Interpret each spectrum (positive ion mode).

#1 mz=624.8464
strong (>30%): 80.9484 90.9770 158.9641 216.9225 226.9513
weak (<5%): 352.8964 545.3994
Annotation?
Likely inorganic or metal-containing ion. RT 4369 s.

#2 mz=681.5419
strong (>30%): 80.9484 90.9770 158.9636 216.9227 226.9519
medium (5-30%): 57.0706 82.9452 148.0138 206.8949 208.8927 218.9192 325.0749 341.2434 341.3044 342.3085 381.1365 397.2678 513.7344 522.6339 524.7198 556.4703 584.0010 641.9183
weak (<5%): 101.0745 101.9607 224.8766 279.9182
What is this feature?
Likely inorganic or metal-containing ion. RT 4369 s.

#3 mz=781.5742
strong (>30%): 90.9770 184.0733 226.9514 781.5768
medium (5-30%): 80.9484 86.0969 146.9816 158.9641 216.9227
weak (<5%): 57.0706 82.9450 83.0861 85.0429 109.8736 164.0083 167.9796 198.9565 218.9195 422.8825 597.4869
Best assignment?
Small ions: 86.0969 C5H12N+, 57.0706 C4H9+. No formula scored well. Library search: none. RT 4371 s.

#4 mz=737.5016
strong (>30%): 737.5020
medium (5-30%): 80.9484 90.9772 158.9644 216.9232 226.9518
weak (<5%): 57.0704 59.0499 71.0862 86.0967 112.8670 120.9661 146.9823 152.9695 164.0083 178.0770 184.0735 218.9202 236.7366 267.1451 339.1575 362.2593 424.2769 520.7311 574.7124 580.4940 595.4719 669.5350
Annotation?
Small ions: 86.0967 C5H12N+, 71.0862 C5H11+. No formula scored well. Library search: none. RT 4373 s.

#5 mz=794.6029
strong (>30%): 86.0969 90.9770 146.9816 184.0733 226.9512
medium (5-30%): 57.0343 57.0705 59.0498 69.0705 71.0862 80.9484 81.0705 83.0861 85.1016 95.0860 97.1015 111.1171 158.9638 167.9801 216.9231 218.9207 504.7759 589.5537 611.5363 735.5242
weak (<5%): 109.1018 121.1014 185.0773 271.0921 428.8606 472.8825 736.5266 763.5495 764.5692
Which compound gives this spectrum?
Small ions: 111.1171 C8H15+, 97.1015 C7H13+, 95.0860 C7H11+, 86.0969 C5H12N+, 85.1016 C6H13+, 83.0861 C6H11+, 81.0705 C6H9+, 71.0862 C5H11+, 69.0705 C5H9+, 59.0498 C3H7O+, 57.0705 C4H9+. No formula scored well. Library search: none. RT 4374 s.

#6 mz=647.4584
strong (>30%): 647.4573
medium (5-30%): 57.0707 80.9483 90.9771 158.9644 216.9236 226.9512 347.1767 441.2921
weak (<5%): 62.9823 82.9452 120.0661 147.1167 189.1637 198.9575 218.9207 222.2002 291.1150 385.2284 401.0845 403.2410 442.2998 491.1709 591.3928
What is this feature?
Ion C42H64O3P+, likely [M+H]+ of C42H63O3P; structure open. RT 4375 s.

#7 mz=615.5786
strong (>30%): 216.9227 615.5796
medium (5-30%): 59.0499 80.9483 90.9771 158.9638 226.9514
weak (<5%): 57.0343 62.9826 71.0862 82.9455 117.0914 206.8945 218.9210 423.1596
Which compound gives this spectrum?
Likely inorganic or metal-containing ion. RT 4377 s.

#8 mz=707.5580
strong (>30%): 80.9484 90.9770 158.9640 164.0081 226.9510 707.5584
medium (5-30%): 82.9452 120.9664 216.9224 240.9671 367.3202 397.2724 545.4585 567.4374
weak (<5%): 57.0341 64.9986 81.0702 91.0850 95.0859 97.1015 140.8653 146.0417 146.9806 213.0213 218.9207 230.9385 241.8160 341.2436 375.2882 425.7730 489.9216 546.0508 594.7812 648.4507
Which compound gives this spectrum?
Small ions: 97.1015 C7H13+, 95.0859 C7H11+, 81.0702 C6H9+. No formula scored well. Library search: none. RT 4379 s.

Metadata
Source: Bathymodiolus childressi
Instrument: Q Exactive
Preparation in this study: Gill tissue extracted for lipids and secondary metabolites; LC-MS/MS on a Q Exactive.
Sample: material: gill tissue
Study: Bathymodiolus comp
